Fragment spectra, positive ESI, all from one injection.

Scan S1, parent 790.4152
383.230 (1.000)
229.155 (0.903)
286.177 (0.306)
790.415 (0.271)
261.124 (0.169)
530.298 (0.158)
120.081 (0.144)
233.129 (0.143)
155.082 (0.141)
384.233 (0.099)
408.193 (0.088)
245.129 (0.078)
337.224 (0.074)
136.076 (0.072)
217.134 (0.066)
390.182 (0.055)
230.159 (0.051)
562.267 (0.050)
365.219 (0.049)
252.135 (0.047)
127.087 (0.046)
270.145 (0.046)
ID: Likely CCC(C)C(NC(=O)C1CCCN1C(=O)CNC(=O)C1CCCN1C(=O)C(Cc1ccccc1)NC(=O)C1CCCN1C(=O)C(N)Cc1ccc(O)cc1)C(=O)O or a close isomer (C41H55N7O9, [M+H]+). Estimated probability 0.72. It comes off at 3.7 min.
Fragment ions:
127.087 C6H11N2O+
136.076 C8H10NO+
155.082 C7H11N2O2+
217.134 C13H17N2O+
229.155 C11H21N2O3+
233.129 C13H17N2O2+
245.129 C14H17N2O2+
252.135 C12H18N3O3+
261.124 C14H17N2O3+
365.219 C18H29N4O4+
390.182 C23H24N3O3+
530.298 C27H40N5O6+
562.267 C30H36N5O6+
790.415 C41H56N7O9+ precursor
Ranked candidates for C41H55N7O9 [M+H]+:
CCC(C)C(NC(=O)C1CCCN1C(=O)CNC(=O)C1CCCN1C(=O)C(Cc1ccccc1)NC(=O)C1CCCN1C(=O)C(N)Cc1ccc(O)cc1)C(=O)O 72%
something else 28%

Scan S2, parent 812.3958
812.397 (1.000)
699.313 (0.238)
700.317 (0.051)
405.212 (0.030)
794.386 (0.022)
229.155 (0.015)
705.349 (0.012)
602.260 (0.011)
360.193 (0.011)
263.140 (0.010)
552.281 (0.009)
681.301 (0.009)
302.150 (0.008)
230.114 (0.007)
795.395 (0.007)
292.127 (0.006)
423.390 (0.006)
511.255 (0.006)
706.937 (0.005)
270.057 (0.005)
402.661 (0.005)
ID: Tentatively CCC(C)C(NC(=O)C1CCCN1C(=O)CNC(=O)C1CCCN1C(=O)C(Cc1ccccc1)NC(=O)C1CCCN1C(=O)C(N)Cc1ccc(O)cc1)C(=O)O or a related isomer (C41H55N7O9, [M+Na]+). Estimated probability 0.67. It comes off at 3.7 min.
Fragment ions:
794.386 C41H53N7NaO8+
812.397 C41H55N7NaO9+ precursor
Ranked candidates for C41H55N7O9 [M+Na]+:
CCC(C)C(NC(=O)C1CCCN1C(=O)CNC(=O)C1CCCN1C(=O)C(Cc1ccccc1)NC(=O)C1CCCN1C(=O)C(N)Cc1ccc(O)cc1)C(=O)O 67%
something else 33%

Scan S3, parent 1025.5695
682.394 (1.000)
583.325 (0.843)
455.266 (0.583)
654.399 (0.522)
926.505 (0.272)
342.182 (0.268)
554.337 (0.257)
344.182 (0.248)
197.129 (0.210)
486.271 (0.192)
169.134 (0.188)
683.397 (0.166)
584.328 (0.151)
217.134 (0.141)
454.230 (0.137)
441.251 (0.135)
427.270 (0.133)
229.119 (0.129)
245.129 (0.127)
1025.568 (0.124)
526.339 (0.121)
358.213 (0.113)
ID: Best ion formula, uncertain: C50H77N10O13+. Estimated probability 0.52. It comes off at 3.8 min.
Fragment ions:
169.134 C9H17N2O+
197.129 C10H17N2O2+
217.134 C13H17N2O+
245.129 C14H17N2O2+
342.182 C19H24N3O3+
358.213 C20H28N3O3+
1025.568 C50H77N10O13+ precursor

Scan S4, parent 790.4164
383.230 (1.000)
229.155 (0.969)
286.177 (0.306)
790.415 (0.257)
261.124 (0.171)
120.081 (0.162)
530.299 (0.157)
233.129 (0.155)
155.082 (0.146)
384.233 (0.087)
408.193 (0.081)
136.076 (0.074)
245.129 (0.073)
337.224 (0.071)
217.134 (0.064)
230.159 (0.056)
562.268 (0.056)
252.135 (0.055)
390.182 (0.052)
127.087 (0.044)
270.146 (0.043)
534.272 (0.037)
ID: Likely CCC(C)C(NC(=O)C1CCCN1C(=O)CNC(=O)C1CCCN1C(=O)C(Cc1ccccc1)NC(=O)C1CCCN1C(=O)C(N)Cc1ccc(O)cc1)C(=O)O or a close isomer (C41H55N7O9, [M+H]+). Estimated probability 0.72. It comes off at 3.9 min.
Fragment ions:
127.087 C6H11N2O+
136.076 C8H10NO+
155.082 C7H11N2O2+
217.134 C13H17N2O+
229.155 C11H21N2O3+
233.129 C13H17N2O2+
245.129 C14H17N2O2+
252.135 C12H18N3O3+
261.124 C14H17N2O3+
337.224 C17H29N4O3+
383.230 C18H31N4O5+
390.182 C23H24N3O3+
562.268 C30H36N5O6+
790.415 C41H56N7O9+ precursor
Ranked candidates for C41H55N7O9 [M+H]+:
CCC(C)C(NC(=O)C1CCCN1C(=O)CNC(=O)C1CCCN1C(=O)C(Cc1ccccc1)NC(=O)C1CCCN1C(=O)C(N)Cc1ccc(O)cc1)C(=O)O 72%
something else 28%

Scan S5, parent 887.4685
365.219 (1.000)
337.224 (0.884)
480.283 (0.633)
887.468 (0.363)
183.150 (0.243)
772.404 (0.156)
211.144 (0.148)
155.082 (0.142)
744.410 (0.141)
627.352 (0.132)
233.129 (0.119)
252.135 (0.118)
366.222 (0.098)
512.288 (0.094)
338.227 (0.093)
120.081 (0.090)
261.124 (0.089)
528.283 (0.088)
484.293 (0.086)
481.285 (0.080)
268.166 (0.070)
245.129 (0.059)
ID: C46H63N8O10+; most likely C46H62N8O10 as [M+H]+. No structure assigned. Likely class: Carboxylic acids and derivatives. Estimated probability 0.78. It comes off at 3.9 min.
Fragment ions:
155.082 C7H11N2O2+
183.150 C10H19N2O+
211.144 C11H19N2O2+
233.129 C13H17N2O2+
245.129 C14H17N2O2+
252.135 C12H18N3O3+
261.124 C14H17N2O3+
268.166 C13H22N3O3+
337.224 C17H29N4O3+
887.468 C46H63N8O10+ precursor
Ranked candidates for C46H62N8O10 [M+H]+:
CCC(C)C(NC(=O)C1CCCN1C(=O)CNC(=O)C1CCCN1C(=O)C(Cc1ccccc1)NC(=O)C1CCCN1C(=O)C(N)Cc1ccc(O)cc1)C(=O)N1CCCC1C(=O)O 30%
CC(C)CC(NC(=O)C1CCCN1C(=O)CNC(=O)C1CCCN1C(=O)C(Cc1ccccc1)NC(=O)C1CCCN1C(=O)C(N)Cc1ccc(O)cc1)C(=O)N1CCCC1C(=O)O (in silico) 3%
something else 67%

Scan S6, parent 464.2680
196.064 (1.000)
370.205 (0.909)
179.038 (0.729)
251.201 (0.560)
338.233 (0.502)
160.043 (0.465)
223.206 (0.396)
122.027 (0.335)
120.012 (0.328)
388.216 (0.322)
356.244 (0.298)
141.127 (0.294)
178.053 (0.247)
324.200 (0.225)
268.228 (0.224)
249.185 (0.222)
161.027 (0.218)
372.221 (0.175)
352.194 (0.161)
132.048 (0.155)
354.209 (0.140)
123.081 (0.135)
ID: Small ions: 141.127 C9H17O+, 123.081 C8H11O+. Ranked ion formulas (unconfirmed): C22H42NO7S+ (score 0.27, explains 96%). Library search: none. It comes off at 5.5 min.

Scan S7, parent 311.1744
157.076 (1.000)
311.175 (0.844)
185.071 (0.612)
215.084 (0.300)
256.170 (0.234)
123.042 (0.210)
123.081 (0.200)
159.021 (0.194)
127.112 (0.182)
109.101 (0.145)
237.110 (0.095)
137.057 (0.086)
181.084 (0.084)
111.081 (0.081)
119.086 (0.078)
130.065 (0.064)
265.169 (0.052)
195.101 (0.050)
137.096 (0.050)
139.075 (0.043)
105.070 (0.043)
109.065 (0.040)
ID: Best ion formula, uncertain: C19H23N2O2+. Another ion of the same compound would help confirm this. Estimated probability 0.64. It comes off at 5.9 min.
Fragment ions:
105.070 C8H9+
109.065 C7H9O+
109.101 C8H13+
111.081 C7H11O+
119.086 C9H11+
123.081 C8H11O+
127.112 C8H15O+
130.065 C9H8N+
137.096 C9H13O+
139.075 C8H11O2+
157.076 C10H9N2+
185.071 C11H9N2O+
256.170 C17H22NO+
265.169 C18H21N2+
311.175 C19H23N2O2+ precursor

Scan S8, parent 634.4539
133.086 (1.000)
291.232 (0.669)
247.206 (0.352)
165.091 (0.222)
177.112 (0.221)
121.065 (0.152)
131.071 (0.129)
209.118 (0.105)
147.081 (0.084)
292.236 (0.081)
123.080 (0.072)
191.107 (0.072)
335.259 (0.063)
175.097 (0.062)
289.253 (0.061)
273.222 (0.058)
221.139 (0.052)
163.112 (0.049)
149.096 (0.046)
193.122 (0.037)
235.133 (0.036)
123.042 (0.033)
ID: Tentatively Nonoxynol-9, CCCCCCCCCc1ccc(OCCOCCOCCOCCOCCOCCOCCOCCOCCO)cc1 (C33H60O10, [M+NH4]+). Likely class: Phenol ethers. Estimated probability 0.64. It comes off at 7.6 min.
Fragment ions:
121.065 C8H9O+
123.080 C8H11O+
131.071 C6H11O3+
133.086 C6H13O3+
147.081 C10H11O+
149.096 C10H13O+
163.112 C11H15O+
165.091 C10H13O2+
175.097 C8H15O4+
177.112 C8H17O4+
191.107 C12H15O2+
209.118 C12H17O3+
221.139 C10H21O5+
247.206 C17H27O+
273.222 C19H29O+
289.253 C20H33O+
291.232 C19H31O2+
335.259 C21H35O3+
Ranked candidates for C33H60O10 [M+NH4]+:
Nonoxynol-9, CCCCCCCCCc1ccc(OCCOCCOCCOCCOCCOCCOCCOCCOCCO)cc1 64%
CCC(C)CC(C)(CC)c1ccc(OCCOCCOCCOCCOCCOCCOCCOCCOCCO)cc1 6%
CCC(C)CCC(CC)c1ccc(OCCOCCOCCOCCOCCOCCOCCOCCOCCO)cc1 5%
CCCCCCC(C)(C)c1ccc(OCCOCCOCCOCCOCCOCCOCCOCCOCCO)cc1 4%
something else 21%

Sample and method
Species: Streptomyces sp.
Instrument: Q Exactive
Method: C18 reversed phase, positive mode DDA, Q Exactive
Extract: methanol
Material: culture extract
Time: 14 days
Medium: ISP-2 agar
Data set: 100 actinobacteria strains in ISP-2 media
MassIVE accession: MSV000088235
